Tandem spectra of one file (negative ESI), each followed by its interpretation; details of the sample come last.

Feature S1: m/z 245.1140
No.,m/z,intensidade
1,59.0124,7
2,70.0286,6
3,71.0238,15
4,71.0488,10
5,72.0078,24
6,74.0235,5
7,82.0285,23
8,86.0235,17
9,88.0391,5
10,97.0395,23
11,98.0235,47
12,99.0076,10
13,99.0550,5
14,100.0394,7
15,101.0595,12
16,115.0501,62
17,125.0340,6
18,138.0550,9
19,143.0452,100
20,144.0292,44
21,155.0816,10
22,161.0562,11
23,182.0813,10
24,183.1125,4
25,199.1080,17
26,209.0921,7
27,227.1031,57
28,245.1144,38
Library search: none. No formula scored well. Precursor loses H2O to 227.1031, CH2O2 to 199.1080. CE 27.5.

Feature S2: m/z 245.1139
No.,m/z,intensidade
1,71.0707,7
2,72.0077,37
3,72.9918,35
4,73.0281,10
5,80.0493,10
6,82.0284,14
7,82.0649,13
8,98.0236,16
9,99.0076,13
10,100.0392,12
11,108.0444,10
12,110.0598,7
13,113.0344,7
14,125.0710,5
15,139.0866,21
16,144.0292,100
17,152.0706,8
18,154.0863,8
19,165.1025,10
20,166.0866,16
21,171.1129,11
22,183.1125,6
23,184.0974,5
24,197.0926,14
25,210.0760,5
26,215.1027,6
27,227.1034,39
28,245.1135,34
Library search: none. No formula scored well. Precursor loses H2O to 227.1034, C2H2O3 to 171.1129. CE 27.5.

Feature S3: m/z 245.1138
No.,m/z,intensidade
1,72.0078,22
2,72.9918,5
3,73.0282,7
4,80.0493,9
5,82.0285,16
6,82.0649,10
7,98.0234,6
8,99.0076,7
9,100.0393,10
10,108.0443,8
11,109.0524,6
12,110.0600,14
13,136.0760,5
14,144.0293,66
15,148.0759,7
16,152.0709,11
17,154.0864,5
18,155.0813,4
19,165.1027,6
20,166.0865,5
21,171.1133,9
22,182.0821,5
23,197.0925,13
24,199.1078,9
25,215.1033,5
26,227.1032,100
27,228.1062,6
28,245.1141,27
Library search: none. No formula scored well. Precursor loses H2O to 227.1032. Fragments with one fitting formula: 109.0524 C4H5N4-. CE 27.5.

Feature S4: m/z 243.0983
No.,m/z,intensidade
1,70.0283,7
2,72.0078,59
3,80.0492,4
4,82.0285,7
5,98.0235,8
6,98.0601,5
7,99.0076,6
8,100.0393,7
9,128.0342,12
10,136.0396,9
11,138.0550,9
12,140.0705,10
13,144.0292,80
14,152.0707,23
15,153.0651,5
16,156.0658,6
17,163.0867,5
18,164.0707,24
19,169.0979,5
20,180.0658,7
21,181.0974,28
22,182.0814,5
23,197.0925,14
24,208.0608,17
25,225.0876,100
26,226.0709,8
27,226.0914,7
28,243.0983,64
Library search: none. No formula scored well. Precursor loses H2O to 225.0876, H2O + NH3 to 208.0608, CH2O2 to 197.0925. Fragments with one fitting formula: 169.0979 C8H13N2O2-. CE 27.5.

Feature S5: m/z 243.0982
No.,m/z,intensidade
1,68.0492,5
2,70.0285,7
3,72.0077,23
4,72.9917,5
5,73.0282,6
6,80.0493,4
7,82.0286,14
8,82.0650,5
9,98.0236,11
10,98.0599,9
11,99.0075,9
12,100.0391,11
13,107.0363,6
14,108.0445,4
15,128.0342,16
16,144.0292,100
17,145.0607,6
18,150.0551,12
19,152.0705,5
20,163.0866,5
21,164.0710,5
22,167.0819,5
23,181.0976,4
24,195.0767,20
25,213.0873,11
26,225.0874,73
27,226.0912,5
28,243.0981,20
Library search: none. No formula scored well. Precursor loses H2O to 225.0874, CH2O to 213.0873. Fragments with one fitting formula: 107.0363 C4H3N4-. CE 27.5.

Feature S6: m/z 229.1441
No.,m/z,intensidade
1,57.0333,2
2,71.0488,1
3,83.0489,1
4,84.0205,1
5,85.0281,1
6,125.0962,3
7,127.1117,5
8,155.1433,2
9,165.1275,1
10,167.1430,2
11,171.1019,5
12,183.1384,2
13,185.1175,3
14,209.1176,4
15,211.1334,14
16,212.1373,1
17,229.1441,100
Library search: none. No formula scored well. Precursor loses H2O to 211.1334, CH2O2 to 183.1384, C2H2O3 to 155.1433. CE 27.5.

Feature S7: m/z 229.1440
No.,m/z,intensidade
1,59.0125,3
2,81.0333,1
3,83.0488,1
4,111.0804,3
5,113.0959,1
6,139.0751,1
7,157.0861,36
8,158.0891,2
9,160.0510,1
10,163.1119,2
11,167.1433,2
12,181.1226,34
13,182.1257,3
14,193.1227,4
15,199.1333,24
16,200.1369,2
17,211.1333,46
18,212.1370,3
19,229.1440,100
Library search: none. No formula scored well. Precursor loses H2O to 211.1333, CH2O to 199.1333. CE 27.5.

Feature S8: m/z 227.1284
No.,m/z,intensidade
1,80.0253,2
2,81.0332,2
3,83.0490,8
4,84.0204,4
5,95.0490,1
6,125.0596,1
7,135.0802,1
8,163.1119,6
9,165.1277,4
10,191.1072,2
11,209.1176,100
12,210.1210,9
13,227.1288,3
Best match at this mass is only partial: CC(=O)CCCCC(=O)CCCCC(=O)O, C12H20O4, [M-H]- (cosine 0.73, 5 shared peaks). Ranked ion formulas (unconfirmed): C12H19O4- (0% of fragment height). Precursor loses H2O to 209.1176. CE 27.5.

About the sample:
Source given for the study: Hemerocallis fulva
Mass spectrometer: Q Exactive
Project: Reference metabolome of Hemerocallis fulva, several tissues, redundant spectra removed
